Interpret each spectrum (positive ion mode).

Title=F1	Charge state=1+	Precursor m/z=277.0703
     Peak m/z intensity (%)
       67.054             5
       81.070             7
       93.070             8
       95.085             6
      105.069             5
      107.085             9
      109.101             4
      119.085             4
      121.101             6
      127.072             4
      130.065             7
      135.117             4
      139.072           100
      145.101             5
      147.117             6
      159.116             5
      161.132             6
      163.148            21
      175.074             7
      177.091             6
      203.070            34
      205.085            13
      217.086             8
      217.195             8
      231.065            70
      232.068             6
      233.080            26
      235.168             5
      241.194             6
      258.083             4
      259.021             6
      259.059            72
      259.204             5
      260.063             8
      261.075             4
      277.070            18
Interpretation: C14H13O6+; most likely C14H12O6 as [M+H]+. No structure assigned. Retention time: 0.4 min.
Fragment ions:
  m/z 277.070 C14H13O6+ precursor
  m/z 259.059 C14H11O5+
  m/z 233.080 C13H13O4+
  m/z 231.065 C13H11O4+
  m/z 205.085 C12H13O3+
  m/z 203.070 C12H11O3+
  m/z 177.091 C11H13O2+
  m/z 175.074 C11H11O2+
  m/z 145.101 C11H13+
  m/z 105.069 C8H9+
  m/z 93.070 C7H9+
  m/z 81.070 C6H9+
  m/z 67.054 C5H7+

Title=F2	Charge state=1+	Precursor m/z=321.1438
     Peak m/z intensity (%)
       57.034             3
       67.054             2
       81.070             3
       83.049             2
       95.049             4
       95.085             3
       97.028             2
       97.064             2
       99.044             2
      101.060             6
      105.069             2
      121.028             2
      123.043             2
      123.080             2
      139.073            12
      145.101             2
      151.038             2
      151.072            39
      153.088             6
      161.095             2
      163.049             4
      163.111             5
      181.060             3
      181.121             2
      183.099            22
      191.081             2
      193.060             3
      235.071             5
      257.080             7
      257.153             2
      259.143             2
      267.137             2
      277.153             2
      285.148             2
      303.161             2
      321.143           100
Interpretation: Low-mass fragments fit 163.111 C11H15O+, 123.080 C8H11O+, 101.060 C5H9O2+, 95.085 C7H11+, 95.049 C6H7O+, 81.070 C6H9+, 57.034 C3H5O+. Formula: undetermined. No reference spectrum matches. Retention time: 0.4 min.

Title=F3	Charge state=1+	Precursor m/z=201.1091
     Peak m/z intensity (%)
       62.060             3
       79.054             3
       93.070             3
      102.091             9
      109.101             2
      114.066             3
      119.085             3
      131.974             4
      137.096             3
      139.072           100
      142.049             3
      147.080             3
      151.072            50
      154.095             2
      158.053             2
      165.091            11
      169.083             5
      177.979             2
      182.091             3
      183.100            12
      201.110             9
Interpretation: C6H13N6O2+; most likely C6H12N6O2 as [M+H]+. No structure assigned. This scan alone may not settle the call. Retention time: 0.4 min.
Ranked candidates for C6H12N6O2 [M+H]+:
  COCNc1nc(N)nc(NCO)n1, p=0.17
  none of these, p=0.83

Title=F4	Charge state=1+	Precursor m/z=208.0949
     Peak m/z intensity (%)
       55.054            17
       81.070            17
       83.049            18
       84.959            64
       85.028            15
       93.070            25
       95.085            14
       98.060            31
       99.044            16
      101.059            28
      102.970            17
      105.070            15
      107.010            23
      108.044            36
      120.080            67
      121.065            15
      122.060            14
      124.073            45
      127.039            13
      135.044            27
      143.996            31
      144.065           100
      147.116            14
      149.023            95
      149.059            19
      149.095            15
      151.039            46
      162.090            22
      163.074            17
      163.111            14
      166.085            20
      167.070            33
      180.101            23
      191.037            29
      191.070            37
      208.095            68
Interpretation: Precursor loses CO to 180.101, C2H2O to 166.085, CH3NO to 163.074, CH2O2 to 162.090. Low-mass fragments fit 149.095 C10H13O+, 144.065 C6H10NO3+, 127.039 C6H7O3+, 122.060 C7H8NO+, 121.065 C8H9O+, 120.080 C8H10N+, 108.044 C6H6NO+, 105.070 C8H9+, 101.059 C5H9O2+, 99.044 C5H7O2+, 98.060 C5H8NO+, 95.085 C7H11+, 93.070 C7H9+, 85.028 C4H5O2+, 83.049 C5H7O+, 81.070 C6H9+, 55.054 C4H7+. Commonly read as 120.080 (phenylalanine immonium), though other structures fit. Formula: undetermined. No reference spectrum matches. Retention time: 0.4 min.

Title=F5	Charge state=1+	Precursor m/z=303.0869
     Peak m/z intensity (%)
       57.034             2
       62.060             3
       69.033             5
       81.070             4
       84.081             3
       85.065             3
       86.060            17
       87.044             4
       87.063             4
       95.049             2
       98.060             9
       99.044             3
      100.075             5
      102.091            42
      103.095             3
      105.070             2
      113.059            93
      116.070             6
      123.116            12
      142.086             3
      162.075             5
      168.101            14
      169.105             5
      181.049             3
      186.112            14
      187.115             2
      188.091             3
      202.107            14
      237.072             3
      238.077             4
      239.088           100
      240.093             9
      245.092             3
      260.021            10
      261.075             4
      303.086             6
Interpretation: Ion formula probably C16H15O6+. This scan alone may not settle the call. Much of the strong signal is not assigned to this ion. Retention time: 0.5 min.

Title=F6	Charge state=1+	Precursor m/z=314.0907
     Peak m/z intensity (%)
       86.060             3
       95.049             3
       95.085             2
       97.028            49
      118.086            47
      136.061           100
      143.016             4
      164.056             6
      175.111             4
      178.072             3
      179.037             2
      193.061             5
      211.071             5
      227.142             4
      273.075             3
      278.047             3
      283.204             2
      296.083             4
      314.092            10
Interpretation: Tentatively 5'-Deoxy-5'-(methylsulfinyl)adenosine, C[S+]([O-])CC1OC(n2cnc3c(N)ncnc32)C(O)C1O or a related isomer (C11H15N5O4S, [M+H]+). Class: 5'-deoxyribonucleosides. Retention time: 0.4 min.
Fragment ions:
  m/z 314.092 C11H16N5O4S+ precursor
  m/z 211.071 C9H11N2O4+
  m/z 193.061 C9H9N2O3+
  m/z 164.056 C6H6N5O+
  m/z 143.016 C6H7O2S+
  m/z 136.061 C5H6N5+
  m/z 118.086 C5H12NO2+
  m/z 97.028 C5H5O2+
Ranked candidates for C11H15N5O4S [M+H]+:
  5'-Deoxy-5'-(methylsulfinyl)adenosine, C[S+]([O-])CC1OC(n2cnc3c(N)ncnc32)C(O)C1O, p=0.24
  none of these, p=0.76

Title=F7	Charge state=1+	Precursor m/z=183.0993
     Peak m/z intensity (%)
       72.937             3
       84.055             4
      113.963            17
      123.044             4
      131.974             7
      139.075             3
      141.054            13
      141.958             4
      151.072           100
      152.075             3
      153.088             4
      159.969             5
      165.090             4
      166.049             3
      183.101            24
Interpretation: Precursor loses CH4O to 151.072. Low-mass fragments fit 141.054 C7H9O3+. Formula: undetermined. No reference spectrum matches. Retention time: 0.5 min.

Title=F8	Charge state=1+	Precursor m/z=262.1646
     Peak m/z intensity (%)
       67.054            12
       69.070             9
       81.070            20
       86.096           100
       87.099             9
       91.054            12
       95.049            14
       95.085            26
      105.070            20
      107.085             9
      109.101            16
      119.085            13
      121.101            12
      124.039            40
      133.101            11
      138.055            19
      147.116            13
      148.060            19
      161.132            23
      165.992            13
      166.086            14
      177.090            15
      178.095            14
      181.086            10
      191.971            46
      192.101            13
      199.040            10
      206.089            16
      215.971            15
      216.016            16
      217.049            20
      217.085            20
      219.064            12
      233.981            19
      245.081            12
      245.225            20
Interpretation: Ion formula probably C12H24NO5+. This scan alone may not settle the call. Retention time: 0.4 min.
Fragment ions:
  m/z 192.101 C11H14NO2+
  m/z 181.086 C10H13O3+
  m/z 177.090 C11H13O2+
  m/z 166.086 C9H12NO2+
  m/z 148.060 C5H10NO4+
  m/z 147.116 C11H15+
  m/z 138.055 C7H8NO2+
  m/z 133.101 C10H13+
  m/z 124.039 C6H6NO2+
  m/z 121.101 C9H13+
  m/z 119.085 C9H11+
  m/z 109.101 C8H13+
  m/z 107.085 C8H11+
  m/z 105.070 C8H9+
  m/z 95.085 C7H11+
  m/z 95.049 C6H7O+
  m/z 91.054 C7H7+
  m/z 86.096 C5H12N+
  m/z 81.070 C6H9+
  m/z 69.070 C5H9+
  m/z 67.054 C5H7+

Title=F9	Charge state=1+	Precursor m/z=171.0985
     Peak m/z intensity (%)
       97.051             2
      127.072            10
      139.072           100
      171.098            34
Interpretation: Likely 2-N-(methoxymethyl)-1,3,5-triazine-2,4,6-triamine, COCNc1nc(N)nc(N)n1 (C5H10N6O, [M+H]+). Class: Triazines. Retention time: 0.4 min.
Ranked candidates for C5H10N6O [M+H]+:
  2-N-(methoxymethyl)-1,3,5-triazine-2,4,6-triamine, COCNc1nc(N)nc(N)n1, p=0.73
  none of these, p=0.27

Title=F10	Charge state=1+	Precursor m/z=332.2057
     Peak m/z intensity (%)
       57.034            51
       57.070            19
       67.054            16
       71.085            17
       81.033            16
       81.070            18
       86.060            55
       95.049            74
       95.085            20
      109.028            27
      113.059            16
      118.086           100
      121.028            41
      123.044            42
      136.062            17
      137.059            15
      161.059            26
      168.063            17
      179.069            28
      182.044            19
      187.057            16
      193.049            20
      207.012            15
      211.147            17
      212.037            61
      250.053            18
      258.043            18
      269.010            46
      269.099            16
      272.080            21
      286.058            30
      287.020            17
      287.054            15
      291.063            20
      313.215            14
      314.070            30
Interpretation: Ion formula probably C16H30NO6+. This scan alone may not settle the call. Retention time: 0.5 min.
Fragment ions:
  m/z 182.044 C8H8NO4+
  m/z 179.069 C10H11O3+
  m/z 161.059 C10H9O2+
  m/z 137.059 C8H9O2+
  m/z 123.044 C7H7O2+
  m/z 121.028 C7H5O2+
  m/z 113.059 C6H9O2+
  m/z 109.028 C6H5O2+
  m/z 95.085 C7H11+
  m/z 95.049 C6H7O+
  m/z 81.070 C6H9+
  m/z 81.033 C5H5O+
  m/z 71.085 C5H11+
  m/z 67.054 C5H7+
  m/z 57.070 C4H9+
  m/z 57.034 C3H5O+

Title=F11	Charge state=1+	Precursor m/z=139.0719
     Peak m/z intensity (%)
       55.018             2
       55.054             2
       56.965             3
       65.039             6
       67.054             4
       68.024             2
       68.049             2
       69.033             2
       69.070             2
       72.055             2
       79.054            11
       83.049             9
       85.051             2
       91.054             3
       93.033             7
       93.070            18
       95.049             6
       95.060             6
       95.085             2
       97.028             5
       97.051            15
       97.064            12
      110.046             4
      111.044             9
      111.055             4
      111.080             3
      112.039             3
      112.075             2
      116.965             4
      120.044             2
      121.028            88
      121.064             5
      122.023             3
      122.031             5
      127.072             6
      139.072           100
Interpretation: Ion formula probably C4H7N6+. This scan alone may not settle the call. Retention time: 0.5 min.

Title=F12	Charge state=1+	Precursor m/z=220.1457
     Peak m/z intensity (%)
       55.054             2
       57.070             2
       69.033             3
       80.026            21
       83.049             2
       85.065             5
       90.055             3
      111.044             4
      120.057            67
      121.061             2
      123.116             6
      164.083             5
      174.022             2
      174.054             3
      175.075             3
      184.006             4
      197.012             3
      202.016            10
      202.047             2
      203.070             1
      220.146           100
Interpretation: C11H23ClNO+; most likely C11H22ClNO as [M+H]+. No structure assigned. Retention time: 0.5 min.
Fragment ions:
  m/z 220.146 C11H23ClNO+ precursor
  m/z 164.083 C7H15ClNO+
  m/z 123.116 C9H15+
  m/z 120.057 C5H11ClN+
  m/z 85.065 C5H9O+
  m/z 80.026 C2H7ClN+
Ranked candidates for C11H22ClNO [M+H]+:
  CC1(C)CC(O)CC(C)(C)N1CCCl (in silico), p=0.13
  none of these, p=0.87

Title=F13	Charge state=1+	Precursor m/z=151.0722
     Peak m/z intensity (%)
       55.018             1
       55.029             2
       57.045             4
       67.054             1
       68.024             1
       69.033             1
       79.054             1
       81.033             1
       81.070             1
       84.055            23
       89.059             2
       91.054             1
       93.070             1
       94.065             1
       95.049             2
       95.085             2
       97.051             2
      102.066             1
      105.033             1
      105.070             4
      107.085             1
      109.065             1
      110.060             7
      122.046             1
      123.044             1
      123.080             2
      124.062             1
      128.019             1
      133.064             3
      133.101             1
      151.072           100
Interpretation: Ion formula probably C7H12NaO2+. Another ion of the same compound would help confirm this. Retention time: 0.4 min.

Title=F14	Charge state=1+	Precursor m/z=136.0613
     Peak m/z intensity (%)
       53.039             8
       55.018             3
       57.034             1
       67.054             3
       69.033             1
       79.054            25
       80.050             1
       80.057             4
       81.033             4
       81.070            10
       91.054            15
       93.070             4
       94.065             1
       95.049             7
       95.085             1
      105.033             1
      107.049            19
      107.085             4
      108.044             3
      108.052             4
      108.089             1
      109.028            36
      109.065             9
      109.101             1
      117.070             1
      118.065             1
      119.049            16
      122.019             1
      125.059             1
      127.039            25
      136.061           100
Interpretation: Ion formula probably C5H6N5+. Retention time: 0.5 min.

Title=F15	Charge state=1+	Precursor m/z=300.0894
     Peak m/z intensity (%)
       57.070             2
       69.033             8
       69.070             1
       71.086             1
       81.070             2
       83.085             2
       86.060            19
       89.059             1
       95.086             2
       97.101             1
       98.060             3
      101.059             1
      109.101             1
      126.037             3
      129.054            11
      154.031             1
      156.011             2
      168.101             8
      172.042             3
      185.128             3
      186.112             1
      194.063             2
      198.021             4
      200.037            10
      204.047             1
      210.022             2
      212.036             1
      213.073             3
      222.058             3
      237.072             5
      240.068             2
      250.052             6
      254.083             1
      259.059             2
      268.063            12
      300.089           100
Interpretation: Precursor loses CH4O to 268.063, C2H4O2 to 240.068. Tentative formulas, best first: C13H18NO5S+ 0.88. If right, neutral C13H17NO5S, [M+H]+. If C13H18NO5S+: fragment formulas: 268.063 C12H14NO4S+, 254.083 C12H16NO3S+, 250.052 C12H12NO3S+, 240.068 C11H14NO3S+, 222.058 C11H12NO2S+, 212.036 C9H10NO3S+, 210.022 C9H8NO3S+, 204.047 C11H10NOS+, 200.037 C8H10NO3S+, 198.021 C8H8NO3S+, 194.063 C10H12NOS+, 186.112 C9H16NO3+, 172.042 C7H10NO2S+, 168.101 C9H14NO2+, 156.011 C6H6NO2S+, 154.031 C7H8NOS+, 129.054 C6H9O3+, 126.037 C6H8NS+, 109.101 C8H13+, 101.059 C5H9O2+, 98.060 C5H8NO+, 97.101 C7H13+, 95.086 C7H11+, 89.059 C4H9O2+, 86.060 C4H8NO+, 83.085 C6H11+, 81.070 C6H9+, 71.086 C5H11+, 69.070 C5H9+, 69.033 C4H5O+, 57.070 C4H9+. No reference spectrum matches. Retention time: 0.4 min.

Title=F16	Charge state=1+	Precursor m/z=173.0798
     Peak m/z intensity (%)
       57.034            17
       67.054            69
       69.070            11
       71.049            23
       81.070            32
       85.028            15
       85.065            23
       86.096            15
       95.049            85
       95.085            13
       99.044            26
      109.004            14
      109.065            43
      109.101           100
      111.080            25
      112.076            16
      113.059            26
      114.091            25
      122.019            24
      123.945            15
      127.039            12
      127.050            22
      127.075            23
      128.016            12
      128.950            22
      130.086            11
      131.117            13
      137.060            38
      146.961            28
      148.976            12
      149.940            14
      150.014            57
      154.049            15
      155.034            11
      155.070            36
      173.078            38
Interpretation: Precursor loses H2O to 155.070, 2 H2O to 137.060, C2H4O2 to 113.059, CH2O2 + H2O to 109.065. Low-mass fragments fit 155.070 C8H11O3+, 127.075 C7H11O2+, 127.050 C5H7N2O2+, 127.039 C6H7O3+, 113.059 C6H9O2+, 112.076 C6H10NO+, 111.080 C7H11O+, 109.065 C7H9O+, 99.044 C5H7O2+, 95.085 C7H11+, 95.049 C6H7O+, 85.065 C5H9O+, 85.028 C4H5O2+, 81.070 C6H9+, 71.049 C4H7O+, 69.070 C5H9+, 67.054 C5H7+, 57.034 C3H5O+. Formula: undetermined. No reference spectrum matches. Retention time: 0.5 min.

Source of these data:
Organism or sample type: Alternaria
Instrument: Q Exactive
Extract: ethyl acetate
Time: 3 weeks
Method: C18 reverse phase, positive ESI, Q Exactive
Material: fungal culture extract
Dataset: Chemical and Genetic Fungal Diversity
Tags: LCMS, ALTERNARIA
